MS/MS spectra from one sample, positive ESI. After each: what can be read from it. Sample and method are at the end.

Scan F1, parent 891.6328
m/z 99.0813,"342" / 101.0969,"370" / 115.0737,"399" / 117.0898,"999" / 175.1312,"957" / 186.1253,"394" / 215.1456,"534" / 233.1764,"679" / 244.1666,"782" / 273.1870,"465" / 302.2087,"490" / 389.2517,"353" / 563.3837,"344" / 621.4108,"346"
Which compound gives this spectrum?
Small ions: 101.0969 C6H13O+. No confident formula. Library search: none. RT = 556 s

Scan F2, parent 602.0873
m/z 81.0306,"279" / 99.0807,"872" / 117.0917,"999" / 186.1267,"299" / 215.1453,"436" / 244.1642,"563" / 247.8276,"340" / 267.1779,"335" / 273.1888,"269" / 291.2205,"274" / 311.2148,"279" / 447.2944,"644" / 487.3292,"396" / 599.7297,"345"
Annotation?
Small ions: 117.0917 C6H13O2+, 99.0807 C6H11O+. No confident formula. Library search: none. RT = 557 s

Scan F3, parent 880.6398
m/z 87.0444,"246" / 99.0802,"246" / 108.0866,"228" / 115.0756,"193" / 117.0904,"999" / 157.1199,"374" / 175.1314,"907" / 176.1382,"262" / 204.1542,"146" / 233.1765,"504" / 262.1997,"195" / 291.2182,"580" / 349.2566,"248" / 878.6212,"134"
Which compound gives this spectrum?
Small ions: 115.0756 C6H11O2+, 87.0444 C4H7O2+. No confident formula. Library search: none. RT = 557 s

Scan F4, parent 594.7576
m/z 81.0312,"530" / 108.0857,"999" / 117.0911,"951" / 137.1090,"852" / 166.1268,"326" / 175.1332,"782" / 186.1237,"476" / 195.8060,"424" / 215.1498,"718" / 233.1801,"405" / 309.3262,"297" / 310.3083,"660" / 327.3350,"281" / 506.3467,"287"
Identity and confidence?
Small ions: 117.0911 C6H13O2+. No confident formula. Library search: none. RT = 560 s

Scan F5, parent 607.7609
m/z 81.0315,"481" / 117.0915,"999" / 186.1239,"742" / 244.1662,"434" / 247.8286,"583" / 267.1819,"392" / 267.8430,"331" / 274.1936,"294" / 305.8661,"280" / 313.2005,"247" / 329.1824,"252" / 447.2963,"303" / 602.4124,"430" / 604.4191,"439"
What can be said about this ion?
Small ions: 117.0915 C6H13O2+. No confident formula. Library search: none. RT = 560 s

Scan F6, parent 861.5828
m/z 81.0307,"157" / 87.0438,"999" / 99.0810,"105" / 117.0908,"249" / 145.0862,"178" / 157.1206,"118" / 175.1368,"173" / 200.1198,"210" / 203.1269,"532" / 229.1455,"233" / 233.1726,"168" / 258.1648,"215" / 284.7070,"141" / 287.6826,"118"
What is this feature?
Small ions: 145.0862 C7H13O3+, 99.0810 C6H11O+, 87.0438 C4H7O2+. No confident formula. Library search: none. RT = 560 s

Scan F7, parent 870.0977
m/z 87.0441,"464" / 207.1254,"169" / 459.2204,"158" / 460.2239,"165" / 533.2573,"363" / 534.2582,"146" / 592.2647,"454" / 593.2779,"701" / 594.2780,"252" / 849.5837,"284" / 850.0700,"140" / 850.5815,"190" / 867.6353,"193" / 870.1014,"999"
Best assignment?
Small ions: 87.0441 C4H7O2+. No confident formula. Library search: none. RT = 561 s

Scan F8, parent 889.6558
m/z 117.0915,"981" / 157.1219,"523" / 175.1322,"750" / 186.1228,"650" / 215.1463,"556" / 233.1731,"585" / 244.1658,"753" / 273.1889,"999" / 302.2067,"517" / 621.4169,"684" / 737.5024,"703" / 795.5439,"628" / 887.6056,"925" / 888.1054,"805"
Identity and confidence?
Small ions: 117.0915 C6H13O2+. No confident formula. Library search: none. RT = 561 s

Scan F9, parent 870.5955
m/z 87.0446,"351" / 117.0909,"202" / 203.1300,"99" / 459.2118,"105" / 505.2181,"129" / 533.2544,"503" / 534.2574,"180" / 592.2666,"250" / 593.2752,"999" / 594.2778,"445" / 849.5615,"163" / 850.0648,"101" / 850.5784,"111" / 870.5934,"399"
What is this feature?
Small ions: 117.0909 C6H13O2+, 87.0446 C4H7O2+. No confident formula. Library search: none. RT = 562 s

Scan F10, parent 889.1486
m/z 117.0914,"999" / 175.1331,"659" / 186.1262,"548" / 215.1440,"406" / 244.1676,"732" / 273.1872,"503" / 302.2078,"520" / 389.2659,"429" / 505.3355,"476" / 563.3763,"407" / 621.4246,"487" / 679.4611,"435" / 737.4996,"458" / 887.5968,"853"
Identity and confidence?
Small ions: 117.0914 C6H13O2+. No confident formula. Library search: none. RT = 562 s

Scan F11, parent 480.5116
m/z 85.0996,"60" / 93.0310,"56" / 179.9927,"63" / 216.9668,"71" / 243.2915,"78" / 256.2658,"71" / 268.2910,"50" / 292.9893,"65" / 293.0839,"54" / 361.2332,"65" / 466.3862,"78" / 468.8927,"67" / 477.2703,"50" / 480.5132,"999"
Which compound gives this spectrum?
Ion formula probably C32H66NO+. A better scan would help confirm this. RT = 563 s

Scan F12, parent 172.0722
m/z 129.1460,"34" / 130.0608,"999" [C4H8N3O2+ loss of C2H2O] / 131.0414,"44" / 131.0568,"36" / 142.0770,"40" / 172.0737,"408"
Which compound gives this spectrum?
Ion C6H10N3O3+, likely [M+H]+ of C6H9N3O3; structure open. A better scan would help confirm this. RT = 565 s

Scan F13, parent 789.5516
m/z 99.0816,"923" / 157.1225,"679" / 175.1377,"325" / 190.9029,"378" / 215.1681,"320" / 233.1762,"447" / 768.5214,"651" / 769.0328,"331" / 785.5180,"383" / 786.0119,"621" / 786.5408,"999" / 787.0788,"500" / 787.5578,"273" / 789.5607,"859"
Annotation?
Small ions: 157.1225 C9H17O2+. No confident formula. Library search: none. RT = 566 s

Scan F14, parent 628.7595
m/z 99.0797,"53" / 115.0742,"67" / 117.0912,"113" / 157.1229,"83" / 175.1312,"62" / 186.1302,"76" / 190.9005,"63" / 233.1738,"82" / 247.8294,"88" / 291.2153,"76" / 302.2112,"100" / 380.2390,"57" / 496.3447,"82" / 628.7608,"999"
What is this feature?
Likely inorganic or metal-containing ion. A better scan would help confirm this. RT = 567 s

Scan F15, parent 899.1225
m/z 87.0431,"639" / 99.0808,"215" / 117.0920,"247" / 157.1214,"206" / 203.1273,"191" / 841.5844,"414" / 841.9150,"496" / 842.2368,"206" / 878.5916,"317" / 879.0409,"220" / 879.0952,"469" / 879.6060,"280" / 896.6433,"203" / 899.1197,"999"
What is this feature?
Small ions: 99.0808 C6H11O+, 87.0431 C4H7O2+. No confident formula. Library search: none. RT = 568 s

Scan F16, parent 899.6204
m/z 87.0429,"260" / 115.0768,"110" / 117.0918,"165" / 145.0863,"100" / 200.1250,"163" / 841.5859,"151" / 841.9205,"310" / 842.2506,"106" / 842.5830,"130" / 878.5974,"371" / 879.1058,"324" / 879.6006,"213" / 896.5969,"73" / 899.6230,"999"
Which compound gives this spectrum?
Small ions: 145.0863 C7H13O3+, 117.0918 C6H13O2+. No confident formula. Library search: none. RT = 569 s

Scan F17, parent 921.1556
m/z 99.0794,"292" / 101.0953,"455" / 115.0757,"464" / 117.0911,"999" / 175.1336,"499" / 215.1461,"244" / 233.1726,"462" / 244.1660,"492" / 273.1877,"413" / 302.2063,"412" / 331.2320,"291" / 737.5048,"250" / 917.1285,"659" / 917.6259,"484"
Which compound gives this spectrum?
Small ions: 117.0911 C6H13O2+, 115.0757 C6H11O2+. No confident formula. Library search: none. RT = 570 s

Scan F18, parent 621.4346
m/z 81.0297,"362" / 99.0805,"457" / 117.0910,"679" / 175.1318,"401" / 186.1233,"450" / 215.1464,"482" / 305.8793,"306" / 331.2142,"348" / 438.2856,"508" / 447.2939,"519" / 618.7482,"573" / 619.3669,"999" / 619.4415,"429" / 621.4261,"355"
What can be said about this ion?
Small ions: 117.0910 C6H13O2+, 99.0805 C6H11O+. No confident formula. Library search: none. RT = 571 s

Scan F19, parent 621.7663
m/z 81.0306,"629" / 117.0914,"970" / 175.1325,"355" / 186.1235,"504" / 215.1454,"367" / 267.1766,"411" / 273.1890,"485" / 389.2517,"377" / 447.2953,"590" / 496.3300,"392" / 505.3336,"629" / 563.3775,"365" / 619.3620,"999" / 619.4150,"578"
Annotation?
Small ions: 117.0914 C6H13O2+. No confident formula. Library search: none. RT = 572 s

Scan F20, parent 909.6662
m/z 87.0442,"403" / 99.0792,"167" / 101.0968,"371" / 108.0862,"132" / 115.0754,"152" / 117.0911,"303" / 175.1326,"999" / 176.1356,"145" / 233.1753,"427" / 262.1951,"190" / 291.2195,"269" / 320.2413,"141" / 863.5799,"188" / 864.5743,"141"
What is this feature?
Small ions: 117.0911 C6H13O2+, 115.0754 C6H11O2+, 101.0968 C6H13O+, 87.0442 C4H7O2+. No confident formula. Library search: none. RT = 573 s

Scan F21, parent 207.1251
m/z 83.0589,"78" / 83.0842,"27" / 84.0357,"24" / 124.0856,"174" / 125.0847,"35" / 148.0874,"433" [C8H10N3+ loss of C2H5NO] / 149.0721,"39" / 149.0909,"57" / 150.0578,"28" / 164.8152,"30" / 165.1125,"999" [C8H13N4+ loss of C2H2O] / 166.0963,"259" [C8H12N3O+ loss of C2H3N] / 190.0998,"43" / 207.1236,"933" [C10H15N4O+ (precursor)]
Annotation?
Ion C10H15N4O+, likely [M+H]+ of C10H14N4O; structure open. A better scan would help confirm this. RT = 574 s

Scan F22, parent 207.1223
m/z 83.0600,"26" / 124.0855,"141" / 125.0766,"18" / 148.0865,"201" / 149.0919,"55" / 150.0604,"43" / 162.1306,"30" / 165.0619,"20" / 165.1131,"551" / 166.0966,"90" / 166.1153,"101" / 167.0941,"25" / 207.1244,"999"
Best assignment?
Small ions: 166.0966 C8H12N3O+, 148.0865 C8H10N3+. No confident formula. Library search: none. RT = 574 s

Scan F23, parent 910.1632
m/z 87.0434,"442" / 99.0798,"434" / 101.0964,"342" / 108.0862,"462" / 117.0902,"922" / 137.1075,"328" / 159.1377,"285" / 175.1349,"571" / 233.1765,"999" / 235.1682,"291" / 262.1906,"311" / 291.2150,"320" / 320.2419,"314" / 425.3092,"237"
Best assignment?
Small ions: 137.1075 C8H13N2+, 101.0964 C6H13O+, 87.0434 C4H7O2+. No confident formula. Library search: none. RT = 574 s

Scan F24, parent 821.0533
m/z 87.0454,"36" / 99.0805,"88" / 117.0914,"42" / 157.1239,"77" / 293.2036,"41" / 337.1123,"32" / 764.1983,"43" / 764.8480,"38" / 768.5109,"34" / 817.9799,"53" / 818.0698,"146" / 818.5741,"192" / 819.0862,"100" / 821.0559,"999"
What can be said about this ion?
Small ions: 117.0914 C6H13O2+, 99.0805 C6H11O+. No confident formula. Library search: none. RT = 577 s

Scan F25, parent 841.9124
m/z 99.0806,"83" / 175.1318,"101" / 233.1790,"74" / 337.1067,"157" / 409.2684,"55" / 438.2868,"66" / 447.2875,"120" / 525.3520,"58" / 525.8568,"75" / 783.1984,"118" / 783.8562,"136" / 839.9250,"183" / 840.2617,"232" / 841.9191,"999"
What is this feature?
Small ions: 99.0806 C6H11O+. No confident formula. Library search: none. RT = 578 s

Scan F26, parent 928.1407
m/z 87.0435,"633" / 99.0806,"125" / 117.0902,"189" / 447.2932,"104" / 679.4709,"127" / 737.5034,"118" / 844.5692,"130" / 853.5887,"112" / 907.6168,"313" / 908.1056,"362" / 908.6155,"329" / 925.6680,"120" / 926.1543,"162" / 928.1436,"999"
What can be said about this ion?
Small ions: 99.0806 C6H11O+, 87.0435 C4H7O2+. No confident formula. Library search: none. RT = 579 s

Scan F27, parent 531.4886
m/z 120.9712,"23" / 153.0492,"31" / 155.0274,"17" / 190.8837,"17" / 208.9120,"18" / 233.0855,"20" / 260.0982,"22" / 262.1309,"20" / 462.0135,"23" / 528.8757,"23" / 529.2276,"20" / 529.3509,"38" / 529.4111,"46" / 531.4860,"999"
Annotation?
Ion formula probably C32H64N2NaO2+. Another ion of the same compound would help confirm this. RT = 581 s

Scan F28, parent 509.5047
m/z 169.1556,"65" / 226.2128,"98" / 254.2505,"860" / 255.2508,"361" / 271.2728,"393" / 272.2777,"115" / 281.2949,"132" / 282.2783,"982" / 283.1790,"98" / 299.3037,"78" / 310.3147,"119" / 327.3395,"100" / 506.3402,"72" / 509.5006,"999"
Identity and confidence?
Ion formula probably C32H65N2O2+. RT = 581 s

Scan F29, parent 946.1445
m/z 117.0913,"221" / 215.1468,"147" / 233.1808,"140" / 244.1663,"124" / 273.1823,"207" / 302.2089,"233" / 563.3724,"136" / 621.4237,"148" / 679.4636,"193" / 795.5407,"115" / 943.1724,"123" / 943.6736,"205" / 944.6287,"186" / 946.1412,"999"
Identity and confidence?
Small ions: 117.0913 C6H13O2+. No confident formula. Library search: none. RT = 583 s

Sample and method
Source: Homo sapiens
Instrument: maXis
Study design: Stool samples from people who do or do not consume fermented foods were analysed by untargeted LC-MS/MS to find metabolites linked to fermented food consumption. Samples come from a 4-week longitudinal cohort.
This injection: material: feces
Title: Danone fermentation study
